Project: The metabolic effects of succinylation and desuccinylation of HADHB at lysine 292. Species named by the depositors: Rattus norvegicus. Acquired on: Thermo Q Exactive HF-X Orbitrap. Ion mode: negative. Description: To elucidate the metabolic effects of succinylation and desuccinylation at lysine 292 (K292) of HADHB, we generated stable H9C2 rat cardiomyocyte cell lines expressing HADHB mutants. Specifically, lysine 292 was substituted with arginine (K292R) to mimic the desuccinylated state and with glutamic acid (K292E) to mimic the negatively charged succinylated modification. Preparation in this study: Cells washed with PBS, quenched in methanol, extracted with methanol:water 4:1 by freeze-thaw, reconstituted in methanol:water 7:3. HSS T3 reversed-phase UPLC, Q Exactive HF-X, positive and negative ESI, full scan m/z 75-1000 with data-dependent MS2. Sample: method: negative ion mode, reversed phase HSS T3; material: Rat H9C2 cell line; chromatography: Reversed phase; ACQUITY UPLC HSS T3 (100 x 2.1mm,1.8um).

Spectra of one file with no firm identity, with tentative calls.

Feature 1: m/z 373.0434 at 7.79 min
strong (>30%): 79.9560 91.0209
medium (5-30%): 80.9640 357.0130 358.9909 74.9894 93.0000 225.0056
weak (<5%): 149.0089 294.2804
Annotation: Formula candidates: C16H13N4O3S2-, score 0.09.

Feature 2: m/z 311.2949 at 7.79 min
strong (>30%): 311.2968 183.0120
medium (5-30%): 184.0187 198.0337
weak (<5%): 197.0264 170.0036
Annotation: Best ion formula, uncertain: C20H39O2-.

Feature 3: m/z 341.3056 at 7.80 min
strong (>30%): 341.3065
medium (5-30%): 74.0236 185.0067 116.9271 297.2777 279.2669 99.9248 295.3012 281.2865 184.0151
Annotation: Ion formula C21H41O3-; adduct and structure open.

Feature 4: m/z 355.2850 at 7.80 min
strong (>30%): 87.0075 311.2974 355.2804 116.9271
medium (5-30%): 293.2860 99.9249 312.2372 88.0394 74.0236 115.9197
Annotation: C21H39O4-; most likely C21H40O4 as [M-H]-. No structure assigned.

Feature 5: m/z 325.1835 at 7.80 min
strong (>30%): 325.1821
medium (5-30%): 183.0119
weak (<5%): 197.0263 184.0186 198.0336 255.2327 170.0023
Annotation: Ion formula C18H29O3S-; adduct and structure open.

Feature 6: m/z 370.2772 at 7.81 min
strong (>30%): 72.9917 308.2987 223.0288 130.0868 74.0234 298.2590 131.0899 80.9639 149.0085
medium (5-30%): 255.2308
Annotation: Fragments with one fitting formula: 130.0868 C6H12NO2-.

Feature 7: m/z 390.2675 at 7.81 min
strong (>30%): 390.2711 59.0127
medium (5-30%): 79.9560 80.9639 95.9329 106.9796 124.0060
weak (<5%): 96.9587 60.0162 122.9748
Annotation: Formula candidates: C20H40NO4S-, score 0.85. If right, neutral C20H41NO4S, [M-H]-. Assuming C20H40NO4S-: fragments: 124.0060 C2H6NO3S-, 106.9796 C2H3O3S-, 96.9587 HO4S-, 80.9639 HO3S-, 59.0127 C2H3O2-.

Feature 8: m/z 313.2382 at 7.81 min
strong (>30%): 255.2320 [C16H31O2- (C2H2O2 lost)] 75.0075 [C2H3O3-] 91.0209
medium (5-30%): 185.0066 74.9894 283.2623 256.2372 184.0154 93.0001 186.0137
Annotation: Best ion formula, uncertain: C18H33O4-. Confidence 0.83.

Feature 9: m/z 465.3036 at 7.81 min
strong (>30%): 96.9589 [HO4S-] 465.2981 [C27H45O4S- precursor]
weak (<5%): 78.9577 283.2639 79.9561 80.9640 59.0126 116.9271
Annotation: [M-H]- of C27H46O4S; probably cholesterol sulfate, CC(C)CCCC(C)C1CCC2C3CC=C4CC(OS(=O)(=O)O)CCC4(C)C3CCC12C or a near isomer. Class: Steroids and steroid derivatives. Confidence 0.81.
Ranked candidates for C27H46O4S [M-H]-: cholesterol sulfate, CC(C)CCCC(C)C1CCC2C3CC=C4CC(OS(=O)(=O)O)CCC4(C)C3CCC12C (0.42) | CC(CCC(C)(C)C)C1CCC2C3CC=C4CC(OS(=O)(=O)O)CCC4(C)C3CCC12C (0.03) | something else (0.55)

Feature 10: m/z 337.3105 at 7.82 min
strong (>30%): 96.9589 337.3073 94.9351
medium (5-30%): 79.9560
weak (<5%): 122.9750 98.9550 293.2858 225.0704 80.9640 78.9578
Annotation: C22H41O2-; most likely C22H42O2 as [M-H]-. No structure assigned.

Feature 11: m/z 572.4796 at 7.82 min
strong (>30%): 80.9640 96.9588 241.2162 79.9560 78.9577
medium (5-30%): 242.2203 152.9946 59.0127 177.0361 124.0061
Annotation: Fragments with one fitting formula: 59.0127 C2H3O2-.

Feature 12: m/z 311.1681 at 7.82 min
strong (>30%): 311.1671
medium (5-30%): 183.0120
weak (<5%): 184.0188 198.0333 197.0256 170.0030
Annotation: C17H27O3S-; most likely C17H28O3S as [M-H]-. No structure assigned.

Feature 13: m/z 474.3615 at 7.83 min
strong (>30%): 474.3603 [C26H52NO4S- precursor]
medium (5-30%): 80.9640 [HO3S-] 79.9560 106.9797 [C2H3O3S-]
weak (<5%): 124.0062 [C2H6NO3S-] 205.1577 [C14H21O-] 96.9590 [HO4S-] 206.1620 78.9578 458.2572
Annotation: [M-H]- of C26H53NO4S; a weak lead is N-tetracosanoyl-taurine, CCCCCCCCCCCCCCCCCCCCCCCC(=O)NCCS(=O)(=O)O or something close to it. Class: Fatty Acyls. Confidence 0.63.
Ranked candidates for C26H53NO4S [M-H]-: N-tetracosanoyl-taurine, CCCCCCCCCCCCCCCCCCCCCCCC(=O)NCCS(=O)(=O)O (0.63) | something else (0.37)

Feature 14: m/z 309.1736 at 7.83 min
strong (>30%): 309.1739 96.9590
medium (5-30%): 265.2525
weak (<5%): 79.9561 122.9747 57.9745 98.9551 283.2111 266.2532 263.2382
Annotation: Formula candidates: C14H29O5S-, score 0.75. If right, neutral C14H30O5S, [M-H]-. Assuming C14H29O5S-: main product ions: 122.9747 C2H3O4S-, 96.9590 HO4S-.

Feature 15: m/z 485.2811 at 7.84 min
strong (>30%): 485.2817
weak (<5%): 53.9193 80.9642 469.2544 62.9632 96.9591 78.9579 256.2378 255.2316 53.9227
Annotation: Best ion formula, uncertain: C29H42O4P-.

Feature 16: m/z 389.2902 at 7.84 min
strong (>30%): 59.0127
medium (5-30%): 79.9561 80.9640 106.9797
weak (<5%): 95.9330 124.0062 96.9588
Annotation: Formula candidates: C21H41O6-, score 0.51. If right, neutral C21H42O6, [M-H]-. Fragments with one fitting formula: 59.0127 C2H3O2-.

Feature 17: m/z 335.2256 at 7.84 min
strong (>30%): 96.9589 [HO4S-] 335.2234 [C17H35O4S- precursor]
medium (5-30%): 80.9640 [HO3S-] 95.9330 79.9560
weak (<5%): 291.2669 111.9285
Annotation: C17H35O4S-; most likely C17H36O4S as [M-H]-. No structure assigned. Confidence 0.79.
Ranked candidates for C17H36O4S [M-H]-: 1-hydroxyheptadecane-1-sulfonic acid, CCCCCCCCCCCCCCCCC(O)S(=O)(=O)O (0.12) | heptadecyl sulfate, CCCCCCCCCCCCCCCCCOS(=O)(=O)O (0.12) | 3,9-diethyltridecan-6-yl hydrogen sulfate, CCCCC(CC)CCC(CCC(CC)CC)OS(=O)(=O)O (0.07) | 2-heptyldecyl hydrogen sulfate, CCCCCCCCC(CCCCCCC)COS(=O)(=O)O (0.03) | something else (0.66)

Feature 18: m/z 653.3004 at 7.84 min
strong (>30%): 78.9577 [O3P-]
medium (5-30%): 653.3007 [C33H51O9P2- precursor] 285.1240 [C14H22O4P-] 447.1314 [C19H29O8P2-]
weak (<5%): 355.1660 148.9994 116.9270 80.9643 311.1673 152.9945
Annotation: Best ion formula, uncertain: C33H51O9P2-. Confidence 0.64.

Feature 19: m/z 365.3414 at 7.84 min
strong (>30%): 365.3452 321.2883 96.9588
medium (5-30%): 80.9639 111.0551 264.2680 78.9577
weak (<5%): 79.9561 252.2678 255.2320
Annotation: Fragments with one fitting formula: 111.0551 C5H7N2O-.

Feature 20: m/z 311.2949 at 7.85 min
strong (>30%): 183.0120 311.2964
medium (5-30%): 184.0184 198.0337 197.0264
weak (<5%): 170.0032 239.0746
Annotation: Best ion formula, uncertain: C20H39O2-.

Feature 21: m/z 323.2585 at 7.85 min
strong (>30%): 279.2670 [C19H35O- (CO2 lost)]
medium (5-30%): 323.2582 [C20H35O3- precursor] 280.2720 96.9586 277.2538 241.2169 98.9547
weak (<5%): 69.0335 [C4H5O-] 59.0126 80.9632
Annotation: Best ion formula, uncertain: C20H35O3-. This ion alone may not settle the call. Confidence 0.75.

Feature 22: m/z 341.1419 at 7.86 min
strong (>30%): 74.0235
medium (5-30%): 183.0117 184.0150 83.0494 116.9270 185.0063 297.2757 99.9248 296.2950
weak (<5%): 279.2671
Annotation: Fragments with one fitting formula: 83.0494 C5H7O-, 74.0235 C2H4NO2-.

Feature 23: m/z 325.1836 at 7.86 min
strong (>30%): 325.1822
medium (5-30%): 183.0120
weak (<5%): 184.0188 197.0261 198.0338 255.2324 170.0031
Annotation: Ion formula C18H29O3S-; adduct and structure open.

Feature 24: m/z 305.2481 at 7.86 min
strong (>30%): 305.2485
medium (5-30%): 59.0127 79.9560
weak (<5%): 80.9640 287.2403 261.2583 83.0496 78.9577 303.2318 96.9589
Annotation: Fragments with one fitting formula: 83.0496 C5H7O-, 59.0127 C2H3O2-.

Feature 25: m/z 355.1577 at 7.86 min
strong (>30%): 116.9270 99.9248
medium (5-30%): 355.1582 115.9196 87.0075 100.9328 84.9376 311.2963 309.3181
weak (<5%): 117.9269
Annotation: Reads as iron adduct ion (FeC17H31O4-). Confidence 0.54.

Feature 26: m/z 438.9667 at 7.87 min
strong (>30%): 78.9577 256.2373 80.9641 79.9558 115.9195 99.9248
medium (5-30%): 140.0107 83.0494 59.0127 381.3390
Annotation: Fragments with one fitting formula: 83.0494 C5H7O-, 59.0127 C2H3O2-.

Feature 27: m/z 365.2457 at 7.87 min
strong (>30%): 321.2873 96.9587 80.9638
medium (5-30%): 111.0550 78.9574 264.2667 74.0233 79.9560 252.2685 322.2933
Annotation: Fragments with one fitting formula: 111.0550 C5H7N2O-.

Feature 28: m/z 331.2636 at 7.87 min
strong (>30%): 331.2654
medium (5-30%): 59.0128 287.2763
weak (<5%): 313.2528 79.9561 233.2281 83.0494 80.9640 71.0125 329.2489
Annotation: Fragments with one fitting formula: 83.0494 C5H7O-, 59.0128 C2H3O2-.

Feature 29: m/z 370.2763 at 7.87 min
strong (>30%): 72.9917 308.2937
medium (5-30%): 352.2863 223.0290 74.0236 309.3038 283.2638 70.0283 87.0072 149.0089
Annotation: Fragments with one fitting formula: 74.0236 C2H4NO2-.

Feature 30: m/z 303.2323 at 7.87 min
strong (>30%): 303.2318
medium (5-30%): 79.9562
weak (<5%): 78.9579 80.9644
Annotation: Best ion formula, uncertain: C20H31O2-.
